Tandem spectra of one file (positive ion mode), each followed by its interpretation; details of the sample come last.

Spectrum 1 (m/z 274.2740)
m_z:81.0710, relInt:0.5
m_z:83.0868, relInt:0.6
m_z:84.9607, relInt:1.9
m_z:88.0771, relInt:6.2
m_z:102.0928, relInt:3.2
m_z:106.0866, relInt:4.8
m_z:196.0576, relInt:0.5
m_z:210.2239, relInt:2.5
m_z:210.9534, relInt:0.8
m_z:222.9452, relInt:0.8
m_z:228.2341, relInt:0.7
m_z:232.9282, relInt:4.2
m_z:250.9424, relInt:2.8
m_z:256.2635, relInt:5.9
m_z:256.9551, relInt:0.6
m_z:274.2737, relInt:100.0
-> Best ion formula, uncertain: C16H36NO2+. A better scan would help confirm this. (p = 0.90). Eluted at 4.9 min.
Peaks: 81.0710 C6H9+ | 83.0868 C6H11+ | 210.2239 C14H28N+ | 228.2341 C14H30NO+ | 256.2635 C16H34NO+ | 274.2737 precursor

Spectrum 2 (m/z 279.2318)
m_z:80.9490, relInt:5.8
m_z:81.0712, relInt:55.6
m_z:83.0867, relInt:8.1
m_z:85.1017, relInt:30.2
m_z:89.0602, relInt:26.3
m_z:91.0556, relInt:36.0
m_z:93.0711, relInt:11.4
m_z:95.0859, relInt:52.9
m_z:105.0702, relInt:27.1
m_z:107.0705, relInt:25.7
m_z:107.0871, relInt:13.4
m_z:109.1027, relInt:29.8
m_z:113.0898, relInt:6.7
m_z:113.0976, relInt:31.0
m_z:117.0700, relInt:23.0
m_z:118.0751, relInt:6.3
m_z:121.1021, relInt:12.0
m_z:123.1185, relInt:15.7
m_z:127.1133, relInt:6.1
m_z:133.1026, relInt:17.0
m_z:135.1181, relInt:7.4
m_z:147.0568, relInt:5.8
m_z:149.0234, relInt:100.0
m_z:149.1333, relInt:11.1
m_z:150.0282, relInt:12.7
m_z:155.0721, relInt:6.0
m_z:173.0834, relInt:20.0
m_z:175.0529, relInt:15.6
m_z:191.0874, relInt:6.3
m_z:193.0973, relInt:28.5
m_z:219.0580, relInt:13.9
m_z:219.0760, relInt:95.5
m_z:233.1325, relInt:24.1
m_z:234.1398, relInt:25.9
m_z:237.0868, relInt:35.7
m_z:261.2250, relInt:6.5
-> Fragments with one fitting formula: 149.1333 C11H17+, 135.1181 C10H15+, 133.1026 C10H13+, 127.1133 C8H15O+, 123.1185 C9H15+, 121.1021 C9H13+, 113.0976 C7H13O+, 109.1027 C8H13+, 107.0871 C8H11+, 105.0702 C8H9+, 95.0859 C7H11+, 93.0711 C7H9+, 91.0556 C7H7+, 89.0602 C4H9O2+, 85.1017 C6H13+, 83.0867 C6H11+, 81.0712 C6H9+. Eluted at 4.9 min.

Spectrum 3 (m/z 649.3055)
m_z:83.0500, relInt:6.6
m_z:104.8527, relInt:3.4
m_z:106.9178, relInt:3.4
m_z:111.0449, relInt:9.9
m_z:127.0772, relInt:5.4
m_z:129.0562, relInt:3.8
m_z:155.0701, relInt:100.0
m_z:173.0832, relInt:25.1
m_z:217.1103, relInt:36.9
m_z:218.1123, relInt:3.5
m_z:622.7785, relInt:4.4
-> Best ion formula, uncertain: C30H49O15+. (p = 0.66). Eluted at 5.0 min.
Possible structures for C30H48O15 [M+H]+ (probability): 22% O=C1CCCCC(=O)OCCOCCOC(=O)CCCCC(=O)OCCOCCOC(=O)CCCCC(=O)OCCOCCO1 (in silico) | 78% not listed
Peaks: 83.0500 C5H7O+ | 111.0449 C6H7O2+ | 127.0772 C7H11O2+ | 155.0701 C8H11O3+

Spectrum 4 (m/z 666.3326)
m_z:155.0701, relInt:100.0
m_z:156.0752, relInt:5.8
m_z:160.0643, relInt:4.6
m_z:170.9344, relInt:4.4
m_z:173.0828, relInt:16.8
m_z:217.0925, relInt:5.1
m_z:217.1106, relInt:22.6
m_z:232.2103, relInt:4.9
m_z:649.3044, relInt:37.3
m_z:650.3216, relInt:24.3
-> Best ion formula, uncertain: C30H52NO15+. A better scan would help confirm this. (p = 0.74). Eluted at 5.0 min.
Peaks: 155.0701 C8H11O3+ | 173.0828 C8H13O4+ | 649.3044 C30H49O15+

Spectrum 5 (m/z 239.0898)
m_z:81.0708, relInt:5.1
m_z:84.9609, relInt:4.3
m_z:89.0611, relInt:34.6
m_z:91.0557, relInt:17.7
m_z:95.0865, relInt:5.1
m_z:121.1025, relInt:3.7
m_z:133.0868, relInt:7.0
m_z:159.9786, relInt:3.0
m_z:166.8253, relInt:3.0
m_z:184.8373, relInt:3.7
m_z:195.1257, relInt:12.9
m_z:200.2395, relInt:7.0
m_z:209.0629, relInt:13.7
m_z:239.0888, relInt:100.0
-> Tentatively Lactone G (AA-DEG), O=C1CCCCC(=O)OCCOCCO1 (C10H16O5, [M+Na]+). Another ion of the same compound would help confirm this. (p = 0.57). Eluted at 5.0 min.
Peaks: 81.0708 C6H9+ | 89.0611 C4H9O2+ | 91.0557 C7H7+ | 95.0865 C7H11+ | 121.1025 C9H13+ | 133.0868 C6H13O3+ | 239.0888 precursor

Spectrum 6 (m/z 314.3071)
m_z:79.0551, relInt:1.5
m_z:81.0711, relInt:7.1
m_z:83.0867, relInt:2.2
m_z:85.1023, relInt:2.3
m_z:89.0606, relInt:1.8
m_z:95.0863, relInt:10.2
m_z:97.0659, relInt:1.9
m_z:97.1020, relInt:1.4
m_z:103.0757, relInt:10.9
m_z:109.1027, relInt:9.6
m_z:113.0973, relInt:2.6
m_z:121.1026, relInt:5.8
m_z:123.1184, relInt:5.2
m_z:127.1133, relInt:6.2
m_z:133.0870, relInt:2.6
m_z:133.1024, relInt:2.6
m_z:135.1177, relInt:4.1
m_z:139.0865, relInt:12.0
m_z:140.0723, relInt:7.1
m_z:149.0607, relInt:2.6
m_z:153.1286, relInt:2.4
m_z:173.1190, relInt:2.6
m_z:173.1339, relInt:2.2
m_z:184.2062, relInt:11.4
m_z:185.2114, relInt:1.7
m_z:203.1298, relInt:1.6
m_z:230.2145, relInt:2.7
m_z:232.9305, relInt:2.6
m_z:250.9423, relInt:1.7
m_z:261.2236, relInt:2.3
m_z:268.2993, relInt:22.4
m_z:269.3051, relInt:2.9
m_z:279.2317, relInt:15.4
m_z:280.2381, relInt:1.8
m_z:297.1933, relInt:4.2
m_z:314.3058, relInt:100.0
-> C19H40NO2+; most likely C19H39NO2 as [M+H]+. No structure assigned. A better scan would help confirm this. (p = 0.75). Eluted at 4.9 min.
Possible structures for C19H39NO2 [M+H]+ (probability): 11% CCCCCCCCCCCC(NCCCCCC)C(=O)O (in silico) | 89% not listed
Peaks: 79.0551 C6H7+ | 81.0711 C6H9+ | 83.0867 C6H11+ | 85.1023 C6H13+ | 95.0863 C7H11+ | 97.0659 C6H9O+ | 97.1020 C7H13+ | 103.0757 C5H11O2+ | 109.1027 C8H13+ | 113.0973 C7H13O+ | 121.1026 C9H13+ | 123.1184 C9H15+ | 127.1133 C8H15O+ | 133.1024 C10H13+ | 135.1177 C10H15+ | 153.1286 C10H17O+ | 184.2062 C12H26N+ | 268.2993 C18H38N+ | 314.3058 precursor

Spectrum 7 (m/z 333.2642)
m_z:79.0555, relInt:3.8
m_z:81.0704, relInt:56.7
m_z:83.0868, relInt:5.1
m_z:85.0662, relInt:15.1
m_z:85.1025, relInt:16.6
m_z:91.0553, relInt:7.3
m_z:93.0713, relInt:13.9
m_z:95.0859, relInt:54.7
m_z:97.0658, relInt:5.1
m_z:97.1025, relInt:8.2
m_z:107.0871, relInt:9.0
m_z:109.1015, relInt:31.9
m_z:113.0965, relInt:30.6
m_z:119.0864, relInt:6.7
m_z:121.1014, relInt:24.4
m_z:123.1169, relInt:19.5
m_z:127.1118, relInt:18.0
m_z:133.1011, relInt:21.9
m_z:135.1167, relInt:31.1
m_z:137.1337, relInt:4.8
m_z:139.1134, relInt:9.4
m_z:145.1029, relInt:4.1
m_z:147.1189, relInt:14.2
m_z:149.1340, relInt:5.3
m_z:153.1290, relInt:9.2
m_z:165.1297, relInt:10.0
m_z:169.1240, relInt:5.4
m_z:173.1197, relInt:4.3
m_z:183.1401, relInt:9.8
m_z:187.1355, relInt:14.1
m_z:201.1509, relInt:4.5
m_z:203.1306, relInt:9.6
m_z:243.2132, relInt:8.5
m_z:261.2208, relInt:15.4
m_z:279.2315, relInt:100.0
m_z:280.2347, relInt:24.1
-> C18H37O5+; most likely C18H36O5 as [M+H]+. No structure assigned. Class: Fatty Acyls. (p = 0.99). Eluted at 4.9 min.
Possible structures for C18H36O5 [M+H]+ (probability): 9% 9,11,12-trihydroxyoctadecanoic acid, CCCCCCC(O)C(O)CC(O)CCCCCCCC(=O)O | 6% 10,11,12-trihydroxyoctadecanoic acid, CCCCCCC(O)C(O)C(O)CCCCCCCCC(=O)O | 5% 9,10,12-trihydroxyoctadecanoic acid, CCCCCCC(O)CC(O)C(O)CCCCCCCC(=O)O | 80% not listed
Peaks: 81.0704 C6H9+ | 83.0868 C6H11+ | 85.0662 C5H9O+ | 85.1025 C6H13+ | 91.0553 C7H7+ | 93.0713 C7H9+ | 95.0859 C7H11+ | 97.0658 C6H9O+ | 97.1025 C7H13+ | 107.0871 C8H11+ | 109.1015 C8H13+ | 113.0965 C7H13O+ | 119.0864 C9H11+ | 121.1014 C9H13+ | 123.1169 C9H15+ | 127.1118 C8H15O+ | 133.1011 C10H13+ | 135.1167 C10H15+ | 137.1337 C10H17+ | 139.1134 C9H15O+ | 145.1029 C11H13+ | 149.1340 C11H17+ | 153.1290 C10H17O+ | 169.1240 C10H17O2+ | 183.1401 C11H19O2+ | 201.1509 C11H21O3+ | 243.2132 C18H27+ | 261.2208 C18H29O+ | 279.2315 C18H31O2+

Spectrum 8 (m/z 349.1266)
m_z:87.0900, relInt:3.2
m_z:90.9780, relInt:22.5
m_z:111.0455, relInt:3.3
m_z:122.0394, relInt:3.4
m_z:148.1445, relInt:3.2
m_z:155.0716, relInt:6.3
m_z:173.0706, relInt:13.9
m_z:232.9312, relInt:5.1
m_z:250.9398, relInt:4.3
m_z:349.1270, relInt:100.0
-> Fragments with one fitting formula: 148.1445 C6H18N3O+, 111.0455 C6H7O2+. Eluted at 5.0 min.

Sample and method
Instrument: Q Exactive
Preparation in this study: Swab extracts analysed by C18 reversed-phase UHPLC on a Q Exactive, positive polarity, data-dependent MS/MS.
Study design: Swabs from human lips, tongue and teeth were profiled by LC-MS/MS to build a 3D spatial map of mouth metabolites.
Run type: standard
Method: C18 RP-UHPLC, Q Exactive, positive mode
Study: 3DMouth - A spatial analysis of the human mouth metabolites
Keywords: Human, Swab, Mouth, Teeth
Repository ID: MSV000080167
